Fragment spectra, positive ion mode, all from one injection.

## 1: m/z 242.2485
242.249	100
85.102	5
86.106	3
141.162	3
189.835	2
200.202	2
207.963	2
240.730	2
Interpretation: Best ion formula, uncertain: C15H32NO+. Observed at 6.9 min.

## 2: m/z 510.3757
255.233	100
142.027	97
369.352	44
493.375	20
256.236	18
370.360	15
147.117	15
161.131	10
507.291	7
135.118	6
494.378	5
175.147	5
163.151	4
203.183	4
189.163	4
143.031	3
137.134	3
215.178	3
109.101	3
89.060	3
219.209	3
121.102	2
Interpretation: Low-mass fragments fit 147.117 C11H15+, 135.118 C10H15+. Formula: undetermined. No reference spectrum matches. Observed at 7.0 min.

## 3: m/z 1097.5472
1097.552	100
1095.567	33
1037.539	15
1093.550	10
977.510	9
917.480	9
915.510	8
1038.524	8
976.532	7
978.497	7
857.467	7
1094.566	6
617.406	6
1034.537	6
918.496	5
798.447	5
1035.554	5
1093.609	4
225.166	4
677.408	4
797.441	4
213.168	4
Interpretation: Best ion formula, uncertain: C53H86NaO22+. A better scan would help confirm this. Observed at 6.9 min.

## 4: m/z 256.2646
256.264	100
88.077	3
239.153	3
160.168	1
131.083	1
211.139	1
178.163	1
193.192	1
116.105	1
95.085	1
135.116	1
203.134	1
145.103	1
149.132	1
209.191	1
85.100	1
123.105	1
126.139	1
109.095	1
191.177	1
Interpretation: Ion formula C16H34NO+; adduct and structure open. A better scan would help confirm this. Observed at 7.0 min.

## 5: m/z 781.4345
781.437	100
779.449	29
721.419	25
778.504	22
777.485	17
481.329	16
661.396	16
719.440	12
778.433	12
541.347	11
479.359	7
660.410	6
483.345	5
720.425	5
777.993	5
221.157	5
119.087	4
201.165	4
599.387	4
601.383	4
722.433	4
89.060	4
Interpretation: Best ion formula, uncertain: C39H66NaO14+. Observed at 7.0 min.

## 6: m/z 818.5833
255.232	100	C16H31O2+
818.581	57	precursor
256.237	15
133.086	15
757.446	7
457.333	7
177.111	7	C8H17O4+
337.301	5
397.303	5
637.401	5
187.146	5
159.113	5
89.059	5	C4H9O2+
161.130	5
395.328	5	C28H43O+
697.422	5
695.430	4
121.103	4
135.115	4
242.286	4
763.423	4
577.377	3
Interpretation: Tentatively CCCCCCCCCCCCCC(=O)OCCOCCOCCOCCOCCOCCOCCOCCOCCOCCOCCOCCOCCO or a related isomer (C40H80O15, [M+NH4]+). (p = 0.65). Observed at 6.8 min.
Chance of each structure for C40H80O15 [M+NH4]+: CCCCCCCCCCCCCC(=O)OCCOCCOCCOCCOCCOCCOCCOCCOCCOCCOCCOCCOCCO: 0.65 | something else: 0.35

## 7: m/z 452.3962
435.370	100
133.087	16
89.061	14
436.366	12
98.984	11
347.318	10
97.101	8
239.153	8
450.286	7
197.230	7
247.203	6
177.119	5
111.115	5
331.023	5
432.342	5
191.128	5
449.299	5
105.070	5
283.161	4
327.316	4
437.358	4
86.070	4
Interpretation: Neutral losses: NH3 to 435.370. Low-mass fragments fit 97.101 C7H13+. Formula: undetermined. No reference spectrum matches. Observed at 7.3 min.

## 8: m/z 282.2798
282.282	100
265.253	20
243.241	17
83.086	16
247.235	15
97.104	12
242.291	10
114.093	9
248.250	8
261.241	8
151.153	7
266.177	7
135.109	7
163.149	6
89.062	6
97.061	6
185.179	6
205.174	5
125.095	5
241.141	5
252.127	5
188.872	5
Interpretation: Neutral losses: NH3 to 265.253. Low-mass fragments fit 83.086 C6H11+. Formula: undetermined. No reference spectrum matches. Observed at 7.2 min.

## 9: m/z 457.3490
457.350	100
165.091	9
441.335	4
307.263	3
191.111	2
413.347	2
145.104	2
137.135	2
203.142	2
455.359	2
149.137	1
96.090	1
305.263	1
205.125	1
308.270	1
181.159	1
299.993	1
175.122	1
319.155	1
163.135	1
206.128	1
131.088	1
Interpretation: Best ion formula, uncertain: C26H49O6+. A better scan would help confirm this. Observed at 7.3 min.

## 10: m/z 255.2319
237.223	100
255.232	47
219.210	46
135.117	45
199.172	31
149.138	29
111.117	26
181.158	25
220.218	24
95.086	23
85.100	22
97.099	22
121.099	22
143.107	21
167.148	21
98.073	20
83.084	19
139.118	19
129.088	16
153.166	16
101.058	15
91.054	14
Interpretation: Ion formula C16H31O2+; adduct and structure open. Observed at 7.1 min.

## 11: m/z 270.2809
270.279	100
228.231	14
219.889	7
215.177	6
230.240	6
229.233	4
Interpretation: Best ion formula, uncertain: C17H36NO+. A better scan would help confirm this. Observed at 7.3 min.

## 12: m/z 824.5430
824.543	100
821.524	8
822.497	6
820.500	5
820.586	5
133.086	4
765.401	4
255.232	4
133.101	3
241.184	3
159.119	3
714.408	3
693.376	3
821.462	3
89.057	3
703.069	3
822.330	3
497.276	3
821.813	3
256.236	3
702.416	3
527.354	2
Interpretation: Formula: undetermined. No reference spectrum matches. Observed at 6.8 min.

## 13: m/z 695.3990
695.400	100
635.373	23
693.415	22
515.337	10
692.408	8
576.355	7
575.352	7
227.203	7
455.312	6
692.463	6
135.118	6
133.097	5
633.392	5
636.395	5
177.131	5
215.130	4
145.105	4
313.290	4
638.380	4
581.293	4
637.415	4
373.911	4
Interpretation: Best ion formula, uncertain: C35H60NaO12+. A better scan would help confirm this. Observed at 7.0 min.

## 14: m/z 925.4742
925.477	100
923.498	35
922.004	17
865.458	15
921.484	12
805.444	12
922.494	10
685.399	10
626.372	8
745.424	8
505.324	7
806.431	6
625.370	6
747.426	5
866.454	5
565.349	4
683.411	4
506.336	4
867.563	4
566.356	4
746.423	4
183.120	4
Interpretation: Best ion formula, uncertain: C45H74NaO18+. A better scan would help confirm this. Observed at 6.8 min.

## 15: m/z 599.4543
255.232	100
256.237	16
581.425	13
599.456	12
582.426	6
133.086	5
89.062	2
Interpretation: Best ion formula, uncertain: C31H65O10+. What was isolated is the M+2 isotope of that ion. (p = 0.50). Observed at 6.9 min.

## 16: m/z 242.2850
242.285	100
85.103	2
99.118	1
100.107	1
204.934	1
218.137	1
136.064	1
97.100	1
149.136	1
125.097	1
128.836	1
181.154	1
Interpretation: Best ion formula, uncertain: C16H36N+. Observed at 7.0 min.

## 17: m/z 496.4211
479.391	100	C26H55O7+ loss of NH3
496.423	42	precursor
89.060	37
480.397	20
133.088	17
283.175	16	C12H27O7+
177.109	15
259.246	14
285.285	12
317.296	12
178.114	11
493.303	11
479.462	10
85.101	9	C6H13+
165.093	9
131.074	9
435.309	9
365.319	8
481.402	8
433.515	7
488.904	7
276.201	6
Interpretation: Best ion formula, uncertain: C26H58NO7+. (p = 0.63). Observed at 7.3 min.
Chance of each structure for C26H54O7 [M+NH4]+: 3,6,9,12,15,18-Hexaoxadotriacontan-1-ol, CCCCCCCCCCCCCCOCCOCCOCCOCCOCCOCCO: 0.20 | something else: 0.80

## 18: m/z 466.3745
255.233	100	C16H31O2+
256.235	23
449.344	13	C24H49O7+ loss of NH3
227.203	4
450.348	3
89.063	3
Interpretation: Tentatively CCCCCCCCCCCCCC(=O)OCCOCCOCCOCCOCCO or a related isomer (C24H48O7, [M+NH4]+). (p = 0.67). Observed at 7.0 min.
Chance of each structure for C24H48O7 [M+NH4]+: CCCCCCCCCCCCCC(=O)OCCOCCOCCOCCOCCO: 0.67 | something else: 0.33

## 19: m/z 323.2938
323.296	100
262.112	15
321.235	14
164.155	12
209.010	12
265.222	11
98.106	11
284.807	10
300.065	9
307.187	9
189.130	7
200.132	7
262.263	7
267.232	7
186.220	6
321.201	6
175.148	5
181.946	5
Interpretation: Ion formula C21H39O2+; adduct and structure open. A better scan would help confirm this. Observed at 7.3 min.

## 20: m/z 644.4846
255.232	100	C16H31O2+
642.477	48
256.236	20
625.452	13
133.086	7
89.060	7
644.486	4	precursor
257.239	3
626.458	2
Interpretation: Best ion formula, uncertain: C34H71KNO7+. Another ion of the same compound would help confirm this. (p = 0.68). Observed at 6.9 min.

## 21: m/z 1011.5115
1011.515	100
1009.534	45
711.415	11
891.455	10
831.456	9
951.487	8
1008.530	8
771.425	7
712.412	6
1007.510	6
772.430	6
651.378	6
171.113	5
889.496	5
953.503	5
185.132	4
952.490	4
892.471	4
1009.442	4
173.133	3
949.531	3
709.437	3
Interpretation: Best ion formula, uncertain: C49H80NaO20+. Observed at 6.9 min.

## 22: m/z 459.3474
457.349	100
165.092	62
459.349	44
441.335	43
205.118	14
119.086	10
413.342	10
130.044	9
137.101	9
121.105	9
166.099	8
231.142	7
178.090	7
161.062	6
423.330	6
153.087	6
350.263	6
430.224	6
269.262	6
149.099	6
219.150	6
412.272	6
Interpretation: Ion formula C29H47O4+; adduct and structure open. Observed at 7.3 min.

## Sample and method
Species: Homo sapiens
MS platform: maXis impact HD
Preparation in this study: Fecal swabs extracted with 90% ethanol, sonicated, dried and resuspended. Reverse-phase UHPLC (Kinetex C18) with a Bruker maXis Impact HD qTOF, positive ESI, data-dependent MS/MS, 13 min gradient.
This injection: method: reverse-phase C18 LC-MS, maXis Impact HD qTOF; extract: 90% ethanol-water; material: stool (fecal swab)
Project: American Gut Phase 1 - Metabolomics
Accession: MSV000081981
